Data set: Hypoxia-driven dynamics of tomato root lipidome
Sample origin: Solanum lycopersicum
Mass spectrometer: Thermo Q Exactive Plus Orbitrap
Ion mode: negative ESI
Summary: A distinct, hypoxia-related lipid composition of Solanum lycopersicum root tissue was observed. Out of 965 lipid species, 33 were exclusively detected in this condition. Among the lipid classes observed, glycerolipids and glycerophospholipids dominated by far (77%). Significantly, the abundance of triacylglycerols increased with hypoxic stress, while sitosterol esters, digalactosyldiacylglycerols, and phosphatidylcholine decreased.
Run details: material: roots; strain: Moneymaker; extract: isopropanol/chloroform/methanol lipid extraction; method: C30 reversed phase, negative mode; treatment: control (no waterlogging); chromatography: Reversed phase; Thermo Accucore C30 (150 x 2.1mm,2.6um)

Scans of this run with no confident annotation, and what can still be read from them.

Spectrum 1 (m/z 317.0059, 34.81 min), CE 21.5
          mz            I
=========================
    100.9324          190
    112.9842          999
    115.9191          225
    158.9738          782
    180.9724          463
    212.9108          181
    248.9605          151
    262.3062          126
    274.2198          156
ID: Likely inorganic or metal-containing ion. Estimated probability 0.80.

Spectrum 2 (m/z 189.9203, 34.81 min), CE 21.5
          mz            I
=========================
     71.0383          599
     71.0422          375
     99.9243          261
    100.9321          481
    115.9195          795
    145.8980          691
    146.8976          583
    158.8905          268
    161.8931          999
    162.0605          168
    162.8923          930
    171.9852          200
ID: Likely inorganic or metal-containing ion. Estimated probability 0.80.

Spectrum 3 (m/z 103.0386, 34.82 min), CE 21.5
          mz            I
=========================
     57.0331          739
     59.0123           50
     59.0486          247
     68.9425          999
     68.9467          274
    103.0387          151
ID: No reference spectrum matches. No confident formula. Mass differences fit CO2 to 59.0486, CH2O2 to 57.0331.

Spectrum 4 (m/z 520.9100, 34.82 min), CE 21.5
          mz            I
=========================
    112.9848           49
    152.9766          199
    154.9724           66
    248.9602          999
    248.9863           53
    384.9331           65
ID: Likely inorganic or metal-containing ion. Estimated probability 0.80.

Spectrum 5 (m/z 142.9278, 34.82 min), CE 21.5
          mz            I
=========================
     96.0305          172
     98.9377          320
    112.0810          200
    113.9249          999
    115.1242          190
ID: Likely inorganic or metal-containing ion. This scan alone may not settle the call. Estimated probability 0.78. The spectrum may be mixed.

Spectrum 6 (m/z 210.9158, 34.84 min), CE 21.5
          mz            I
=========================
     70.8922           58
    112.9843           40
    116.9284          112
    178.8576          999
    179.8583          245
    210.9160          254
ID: Likely inorganic or metal-containing ion. Estimated probability 0.80. The spectrum may be mixed.

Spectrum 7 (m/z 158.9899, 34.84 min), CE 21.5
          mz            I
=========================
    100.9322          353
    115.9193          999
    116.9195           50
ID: Likely inorganic or metal-containing ion. Estimated probability 0.80. The spectrum may be mixed.

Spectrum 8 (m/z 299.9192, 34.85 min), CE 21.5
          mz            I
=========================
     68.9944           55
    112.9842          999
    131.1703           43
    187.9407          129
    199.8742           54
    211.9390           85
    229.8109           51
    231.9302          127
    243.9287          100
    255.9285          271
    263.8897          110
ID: Likely inorganic or metal-containing ion. Estimated probability 0.80.

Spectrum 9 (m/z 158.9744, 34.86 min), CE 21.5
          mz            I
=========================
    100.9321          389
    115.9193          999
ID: Likely inorganic or metal-containing ion. Estimated probability 0.80.

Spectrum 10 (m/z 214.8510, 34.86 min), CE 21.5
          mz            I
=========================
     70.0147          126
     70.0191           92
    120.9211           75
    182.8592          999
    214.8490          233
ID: Likely inorganic or metal-containing ion. This scan alone may not settle the call. Estimated probability 0.78. The spectrum may be mixed.

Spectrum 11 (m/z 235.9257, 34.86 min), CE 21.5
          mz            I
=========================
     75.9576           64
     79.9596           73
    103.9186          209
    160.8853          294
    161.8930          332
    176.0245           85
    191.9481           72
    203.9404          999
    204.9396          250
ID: Likely inorganic or metal-containing ion. Estimated probability 0.80.

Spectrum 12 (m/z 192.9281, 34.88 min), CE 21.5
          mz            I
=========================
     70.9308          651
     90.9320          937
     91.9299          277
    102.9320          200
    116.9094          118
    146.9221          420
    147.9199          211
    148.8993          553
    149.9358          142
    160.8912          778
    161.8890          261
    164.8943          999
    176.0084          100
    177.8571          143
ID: Likely inorganic or metal-containing ion. Estimated probability 0.80. The spectrum may be mixed.

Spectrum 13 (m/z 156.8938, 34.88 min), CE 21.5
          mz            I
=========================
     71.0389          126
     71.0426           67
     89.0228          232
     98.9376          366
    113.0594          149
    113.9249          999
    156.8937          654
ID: Likely inorganic or metal-containing ion. Estimated probability 0.80. The spectrum may be mixed.

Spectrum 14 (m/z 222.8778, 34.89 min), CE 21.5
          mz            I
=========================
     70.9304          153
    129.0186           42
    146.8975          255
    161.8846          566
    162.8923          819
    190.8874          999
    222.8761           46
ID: Likely inorganic or metal-containing ion. Estimated probability 0.80.

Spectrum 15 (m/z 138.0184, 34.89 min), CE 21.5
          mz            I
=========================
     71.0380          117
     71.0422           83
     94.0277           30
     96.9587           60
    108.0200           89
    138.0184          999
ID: Likely inorganic or metal-containing ion. This scan alone may not settle the call. Estimated probability 0.78.

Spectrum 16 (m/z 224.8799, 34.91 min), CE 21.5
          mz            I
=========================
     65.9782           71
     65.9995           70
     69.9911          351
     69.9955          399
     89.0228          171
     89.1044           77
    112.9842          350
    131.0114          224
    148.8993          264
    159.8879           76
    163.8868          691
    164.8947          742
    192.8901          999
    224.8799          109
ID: Likely inorganic or metal-containing ion. Estimated probability 0.80.

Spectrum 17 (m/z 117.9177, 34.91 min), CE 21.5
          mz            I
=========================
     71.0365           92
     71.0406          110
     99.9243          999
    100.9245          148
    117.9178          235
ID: Likely inorganic or metal-containing ion. Estimated probability 0.80. The spectrum may be mixed.

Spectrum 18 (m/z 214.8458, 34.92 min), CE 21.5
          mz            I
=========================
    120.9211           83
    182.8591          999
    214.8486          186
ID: Likely inorganic or metal-containing ion. This scan alone may not settle the call. Estimated probability 0.78. The spectrum may be mixed.

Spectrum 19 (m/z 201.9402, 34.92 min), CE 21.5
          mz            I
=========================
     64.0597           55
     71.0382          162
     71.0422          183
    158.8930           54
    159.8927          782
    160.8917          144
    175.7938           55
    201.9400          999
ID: Likely inorganic or metal-containing ion. This scan alone may not settle the call. Estimated probability 0.78.

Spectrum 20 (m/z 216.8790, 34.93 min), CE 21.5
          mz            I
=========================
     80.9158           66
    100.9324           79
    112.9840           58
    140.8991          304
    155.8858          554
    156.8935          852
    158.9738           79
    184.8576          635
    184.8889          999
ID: Likely inorganic or metal-containing ion. Estimated probability 0.80.

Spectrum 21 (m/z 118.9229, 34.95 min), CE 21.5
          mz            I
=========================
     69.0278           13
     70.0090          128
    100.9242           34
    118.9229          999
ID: Likely inorganic or metal-containing ion. This scan alone may not settle the call. Estimated probability 0.78.

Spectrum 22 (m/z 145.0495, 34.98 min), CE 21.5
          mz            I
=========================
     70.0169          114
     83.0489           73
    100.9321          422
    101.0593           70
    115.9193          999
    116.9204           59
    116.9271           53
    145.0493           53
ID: Likely inorganic or metal-containing ion. Estimated probability 0.80. The spectrum may be mixed.

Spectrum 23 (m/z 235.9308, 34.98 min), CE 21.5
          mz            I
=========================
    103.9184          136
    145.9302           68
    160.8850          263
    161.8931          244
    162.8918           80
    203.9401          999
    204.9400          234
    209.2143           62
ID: Likely inorganic or metal-containing ion. Estimated probability 0.80. The spectrum may be mixed.

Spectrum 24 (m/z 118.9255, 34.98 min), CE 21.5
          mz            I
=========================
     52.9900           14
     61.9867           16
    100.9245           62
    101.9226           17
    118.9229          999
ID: Likely inorganic or metal-containing ion. Estimated probability 0.65.

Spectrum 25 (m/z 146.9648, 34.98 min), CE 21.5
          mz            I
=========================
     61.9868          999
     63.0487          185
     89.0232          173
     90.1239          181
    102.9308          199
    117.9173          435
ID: Likely inorganic or metal-containing ion. Estimated probability 0.80. The spectrum may be mixed.

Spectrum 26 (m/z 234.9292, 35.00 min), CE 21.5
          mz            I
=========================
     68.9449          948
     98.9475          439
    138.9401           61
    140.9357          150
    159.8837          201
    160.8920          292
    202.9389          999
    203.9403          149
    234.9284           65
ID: Likely inorganic or metal-containing ion. Estimated probability 0.80.

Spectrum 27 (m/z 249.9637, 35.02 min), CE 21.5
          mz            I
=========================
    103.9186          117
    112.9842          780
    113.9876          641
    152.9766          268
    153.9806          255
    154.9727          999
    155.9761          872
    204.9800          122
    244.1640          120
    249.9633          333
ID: Likely inorganic or metal-containing ion. Estimated probability 0.80.

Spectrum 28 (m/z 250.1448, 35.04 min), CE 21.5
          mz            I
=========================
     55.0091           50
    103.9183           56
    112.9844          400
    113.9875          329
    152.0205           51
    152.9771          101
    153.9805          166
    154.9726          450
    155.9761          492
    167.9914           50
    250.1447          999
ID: Likely inorganic or metal-containing ion. Estimated probability 0.80. The spectrum may be mixed.

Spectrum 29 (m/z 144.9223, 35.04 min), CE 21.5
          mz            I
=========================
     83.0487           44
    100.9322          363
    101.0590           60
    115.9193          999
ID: Likely inorganic or metal-containing ion. Estimated probability 0.80.
